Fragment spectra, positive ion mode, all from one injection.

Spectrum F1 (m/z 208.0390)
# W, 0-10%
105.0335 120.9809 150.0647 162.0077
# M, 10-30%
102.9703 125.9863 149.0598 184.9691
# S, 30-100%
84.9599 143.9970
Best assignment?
Probably not a sample metabolite as such: calcium adduct ion, CaC7H10N3O2+. This scan alone may not settle the call. RT 28 s.

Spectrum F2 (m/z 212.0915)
# W, 0-10%
84.9600 106.0368 212.0911 [C10H14NO4+ precursor]
# M, 10-30%
88.0758 [C4H10NO+] 99.0442 [C5H7O2+] 150.0632
# S, 30-100%
105.0336 [C7H5O+] 114.0551 [C5H8NO2+ (C5H6O2 lost)] 149.0599 [C9H9O2+ (CH5NO2 lost)]
What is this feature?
Best ion formula, uncertain: C10H14NO4+. This scan alone may not settle the call. RT 32 s.

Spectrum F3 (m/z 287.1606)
# W, 0-10%
85.0649 [C5H9O+] 129.0545 [C6H9O3+] 198.1121 [C10H16NO3+ (C3H7NO2 lost)] 226.8943 264.8743
# M, 10-30%
225.0956
# S, 30-100%
111.0442 [C6H7O2+] 154.0860 [C8H12NO2+] 224.0919 [C11H14NO4+ (C2H9NO lost)] 242.1028 [C11H16NO5+ (C2H7N lost)]
Annotation?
Best ion formula, uncertain: C13H23N2O5+. Another ion of the same compound would help confirm this. RT 52 s.

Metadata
Source: Homo sapiens
Acquired on: Q Exactive
This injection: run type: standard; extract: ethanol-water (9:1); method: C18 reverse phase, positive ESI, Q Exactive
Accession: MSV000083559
